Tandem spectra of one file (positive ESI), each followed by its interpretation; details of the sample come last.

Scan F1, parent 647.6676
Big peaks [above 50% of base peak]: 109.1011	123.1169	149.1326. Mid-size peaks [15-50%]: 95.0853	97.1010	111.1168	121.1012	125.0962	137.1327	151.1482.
Ion C44H87O2+, likely [M+H]+ of C44H86O2; structure open. (p = 0.81). It comes off at 68.7 min.
Assigned peaks: 151.1482: C11H19+ | 149.1326: C11H17+ | 137.1327: C10H17+ | 125.0962: C8H13O+ | 123.1169: C9H15+ | 121.1012: C9H13+ | 111.1168: C8H15+ | 109.1011: C8H13+ | 97.1010: C7H13+ | 95.0853: C7H11+

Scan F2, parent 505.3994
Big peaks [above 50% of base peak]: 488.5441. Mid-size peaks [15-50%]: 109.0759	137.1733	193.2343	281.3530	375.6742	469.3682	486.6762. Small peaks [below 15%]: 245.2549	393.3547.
Ion formula probably C30H53N2O4+. A better scan would help confirm this. It comes off at 68.7 min.

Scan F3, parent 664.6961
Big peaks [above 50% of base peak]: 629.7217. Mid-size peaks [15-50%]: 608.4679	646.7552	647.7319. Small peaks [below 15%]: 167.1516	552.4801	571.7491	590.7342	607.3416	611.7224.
Composition C44H90NO2+; not identified further. A better scan would help confirm this. Some main peaks are unassigned, so the spectrum may be mixed. It comes off at 68.8 min.

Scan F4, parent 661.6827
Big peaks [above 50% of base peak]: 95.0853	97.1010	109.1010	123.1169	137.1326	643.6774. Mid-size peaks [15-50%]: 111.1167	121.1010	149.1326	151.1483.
Ion formula probably C45H89O2+. This ion alone may not settle the call. (p = 0.58). It comes off at 69.0 min.
Assigned peaks: 643.6774: C45H87O+ | 151.1483: C11H19+ | 149.1326: C11H17+ | 137.1326: C10H17+ | 123.1169: C9H15+ | 121.1010: C9H13+ | 111.1167: C8H15+ | 109.1010: C8H13+ | 97.1010: C7H13+ | 95.0853: C7H11+

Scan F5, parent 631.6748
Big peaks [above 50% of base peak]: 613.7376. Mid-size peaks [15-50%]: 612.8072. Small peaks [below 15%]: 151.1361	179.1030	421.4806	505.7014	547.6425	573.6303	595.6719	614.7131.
Likely inorganic or metal-containing ion. (p = 0.65). It comes off at 69.0 min.

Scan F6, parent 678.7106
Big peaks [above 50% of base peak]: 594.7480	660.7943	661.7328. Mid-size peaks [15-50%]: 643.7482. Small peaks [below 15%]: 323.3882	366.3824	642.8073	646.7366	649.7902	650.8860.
Likely inorganic or metal-containing ion. (p = 0.65). It comes off at 69.1 min.

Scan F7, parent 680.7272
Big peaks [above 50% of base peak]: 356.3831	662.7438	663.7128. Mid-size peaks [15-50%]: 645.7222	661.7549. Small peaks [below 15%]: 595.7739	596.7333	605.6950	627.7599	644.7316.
Likely inorganic or metal-containing ion. (p = 0.65). It comes off at 69.1 min.

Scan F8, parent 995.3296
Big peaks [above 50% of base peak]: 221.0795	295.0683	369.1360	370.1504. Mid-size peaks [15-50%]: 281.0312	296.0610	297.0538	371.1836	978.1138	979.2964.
Likely siloxane background ion. A better scan would help confirm this. (p = 0.93). It comes off at 69.1 min.

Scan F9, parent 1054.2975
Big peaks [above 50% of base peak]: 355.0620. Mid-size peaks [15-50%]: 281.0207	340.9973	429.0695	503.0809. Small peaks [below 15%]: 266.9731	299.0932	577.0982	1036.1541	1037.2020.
Likely siloxane background ion. A better scan would help confirm this. (p = 0.93). It comes off at 69.2 min.

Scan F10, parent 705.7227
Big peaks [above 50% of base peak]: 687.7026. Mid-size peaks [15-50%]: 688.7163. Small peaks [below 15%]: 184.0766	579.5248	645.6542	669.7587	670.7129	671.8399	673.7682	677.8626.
Ion formula probably C46H93N2O2+. It comes off at 69.2 min.

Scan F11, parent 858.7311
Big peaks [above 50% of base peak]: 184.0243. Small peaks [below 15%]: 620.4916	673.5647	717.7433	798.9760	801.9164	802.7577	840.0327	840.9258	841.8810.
Composition C50H101NO7P+; not identified further. A better scan would help confirm this. It comes off at 69.3 min.

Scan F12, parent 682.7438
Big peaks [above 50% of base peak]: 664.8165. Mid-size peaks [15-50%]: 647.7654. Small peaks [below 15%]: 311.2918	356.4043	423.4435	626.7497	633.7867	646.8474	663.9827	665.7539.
Likely inorganic or metal-containing ion. (p = 0.80). It comes off at 69.3 min.

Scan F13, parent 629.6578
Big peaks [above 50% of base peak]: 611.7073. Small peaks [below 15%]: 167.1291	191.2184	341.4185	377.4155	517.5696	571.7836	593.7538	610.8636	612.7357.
Ion formula probably C44H85O+. A better scan would help confirm this. Some main peaks are unassigned, so the spectrum may be mixed. It comes off at 69.3 min.

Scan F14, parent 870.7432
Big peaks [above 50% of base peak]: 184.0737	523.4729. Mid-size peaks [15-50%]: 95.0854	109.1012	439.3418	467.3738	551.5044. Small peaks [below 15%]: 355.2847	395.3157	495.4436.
Fragments with one fitting formula: 109.1012 C8H13+, 95.0854 C7H11+. It comes off at 69.3 min.

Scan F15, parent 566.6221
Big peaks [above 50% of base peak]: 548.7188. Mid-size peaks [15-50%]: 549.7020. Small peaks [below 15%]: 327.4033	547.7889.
Likely inorganic or metal-containing ion. (p = 0.65). It comes off at 69.5 min.

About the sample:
Source: Homo sapiens
Mass spectrometer: LTQ Orbitrap Velos
Sample metadata: material: primary human microvascular endothelial cells; treatment: mock infection; method: lipidomics, positive mode, HSS T3 column, LTQ Orbitrap Velos; time: 24 h; extract: MPLEx chloroform phase (lipids)
Study: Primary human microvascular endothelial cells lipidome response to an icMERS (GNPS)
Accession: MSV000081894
